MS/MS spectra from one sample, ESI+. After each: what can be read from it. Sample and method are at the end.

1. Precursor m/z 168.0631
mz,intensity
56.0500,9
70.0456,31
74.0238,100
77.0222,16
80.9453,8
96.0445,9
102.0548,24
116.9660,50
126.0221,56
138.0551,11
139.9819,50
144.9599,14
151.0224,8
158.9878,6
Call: Fragments with one fitting formula: 102.0548 C4H8NO2+, 96.0445 C5H6NO+, 74.0238 C2H4NO2+. No formula scored well. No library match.

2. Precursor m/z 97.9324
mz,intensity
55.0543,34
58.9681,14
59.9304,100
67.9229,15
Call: Likely inorganic or metal-containing ion.

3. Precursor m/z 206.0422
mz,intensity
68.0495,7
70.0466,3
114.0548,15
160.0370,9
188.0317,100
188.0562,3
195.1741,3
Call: Losses from the precursor: H2O to 188.0317. Fragments with one fitting formula: 114.0548 C5H8NO2+, 68.0495 C4H6N+. Formula candidates: C8H9NNaO4+ (score 0.55, explains 73%). Top candidate: [M+Na]+ of C8H9NO4. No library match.

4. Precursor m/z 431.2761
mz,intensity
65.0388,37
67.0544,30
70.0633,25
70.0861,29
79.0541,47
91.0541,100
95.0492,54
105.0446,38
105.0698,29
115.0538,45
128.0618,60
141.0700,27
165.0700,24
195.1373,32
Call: Fragments with one fitting formula: 95.0492 C6H7O+, 91.0541 C7H7+, 79.0541 C6H7+. No formula scored well. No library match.

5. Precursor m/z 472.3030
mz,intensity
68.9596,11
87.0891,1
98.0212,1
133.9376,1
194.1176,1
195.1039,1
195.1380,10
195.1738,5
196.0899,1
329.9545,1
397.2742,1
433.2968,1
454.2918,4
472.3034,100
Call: Losses from the precursor: H2O to 454.2918. Tentative composition C26H43NNaO5+.

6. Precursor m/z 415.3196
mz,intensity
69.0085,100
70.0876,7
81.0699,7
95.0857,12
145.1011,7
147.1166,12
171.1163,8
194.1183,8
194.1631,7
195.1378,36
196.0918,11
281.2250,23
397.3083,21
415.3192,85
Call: Losses from the precursor: H2O to 397.3083. Tentative composition C27H43O3+.

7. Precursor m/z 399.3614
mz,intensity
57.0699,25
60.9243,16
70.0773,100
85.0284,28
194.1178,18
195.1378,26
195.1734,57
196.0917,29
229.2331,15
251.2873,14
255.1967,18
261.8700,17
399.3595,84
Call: Fragments with one fitting formula: 57.0699 C4H9+. Formula candidates: C28H47O+ (score 0.51, explains 36%). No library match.

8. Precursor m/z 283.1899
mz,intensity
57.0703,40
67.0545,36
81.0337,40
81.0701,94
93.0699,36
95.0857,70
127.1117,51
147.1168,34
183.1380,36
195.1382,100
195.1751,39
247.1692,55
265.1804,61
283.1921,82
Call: Losses from the precursor: H2O to 265.1804, 2 H2O to 247.1692. Fragments with one fitting formula: 127.1117 C8H15O+, 95.0857 C7H11+, 81.0701 C6H9+. No formula scored well. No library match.

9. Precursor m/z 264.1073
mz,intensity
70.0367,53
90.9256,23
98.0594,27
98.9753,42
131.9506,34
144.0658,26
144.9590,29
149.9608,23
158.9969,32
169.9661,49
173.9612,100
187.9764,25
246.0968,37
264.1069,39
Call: Losses from the precursor: H2O to 246.0968. Fragments with one fitting formula: 144.0658 C6H10NO3+. No formula scored well. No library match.

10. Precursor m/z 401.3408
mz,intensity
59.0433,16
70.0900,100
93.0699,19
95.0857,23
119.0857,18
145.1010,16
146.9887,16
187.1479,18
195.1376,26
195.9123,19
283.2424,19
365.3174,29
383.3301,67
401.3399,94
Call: Losses from the precursor: H2O to 383.3301. Likely formula C27H44O2 ([M+H]+, ion C27H45O2+). Likely class: Steroids and steroid derivatives.
Candidates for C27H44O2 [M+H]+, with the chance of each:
alfacalcidol, C=C1C(=CC=C2CCCC3(C)C2CCC3C(C)CCCC(C)C)CC(O)CC1O 32%
Cholesta-5,7-diene-1,3-diol, CC(C)CCCC(C)C1CCC2C3=CC=C4CC(O)CC(O)C4(C)C3CCC21C 7%
7-Dehydrocholesterol 5,6-oxide, CC(C)CCCC(C)C1CCC2C3=CC4OC45CC(O)CCC5(C)C3CCC21C 6%
not listed 55%

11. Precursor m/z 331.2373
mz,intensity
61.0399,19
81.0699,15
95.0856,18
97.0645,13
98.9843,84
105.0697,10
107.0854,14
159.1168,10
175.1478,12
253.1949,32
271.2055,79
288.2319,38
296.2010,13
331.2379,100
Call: Losses from the precursor: H2O + NH3 to 296.2010, HNCO to 288.2319. Fragments with one fitting formula: 107.0854 C8H11+, 95.0856 C7H11+, 81.0699 C6H9+. No formula scored well. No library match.

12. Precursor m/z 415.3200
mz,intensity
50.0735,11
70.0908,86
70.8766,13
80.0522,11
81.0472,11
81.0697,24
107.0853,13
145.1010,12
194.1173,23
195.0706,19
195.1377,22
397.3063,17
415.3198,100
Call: Tentative composition C27H43O3+.

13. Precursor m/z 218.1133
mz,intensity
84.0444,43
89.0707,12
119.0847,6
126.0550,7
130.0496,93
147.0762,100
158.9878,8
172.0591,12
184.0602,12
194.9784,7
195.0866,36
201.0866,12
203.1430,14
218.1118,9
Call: Losses from the precursor: NH3 to 201.0866, C5H7NO3 to 89.0707. Tentatively Alanyl-l-glutamine, CC(N)C(=O)NC(CCC(N)=O)C(=O)O or a related isomer (C8H15N3O4, [M+H]+).
Candidates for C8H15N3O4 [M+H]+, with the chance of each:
Alanyl-l-glutamine, CC(N)C(=O)NC(CCC(N)=O)C(=O)O 63%
not listed 37%

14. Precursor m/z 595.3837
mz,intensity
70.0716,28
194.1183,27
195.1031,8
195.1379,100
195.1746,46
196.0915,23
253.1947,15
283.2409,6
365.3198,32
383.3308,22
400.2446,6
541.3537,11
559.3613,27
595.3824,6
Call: Losses from the precursor: 2 H2O to 559.3613, 3 H2O to 541.3537. No formula scored well. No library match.

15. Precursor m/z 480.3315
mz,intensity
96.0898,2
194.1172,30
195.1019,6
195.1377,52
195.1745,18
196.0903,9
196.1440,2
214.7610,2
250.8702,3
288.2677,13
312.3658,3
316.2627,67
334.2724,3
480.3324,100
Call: Tentative composition C27H46NO6+.
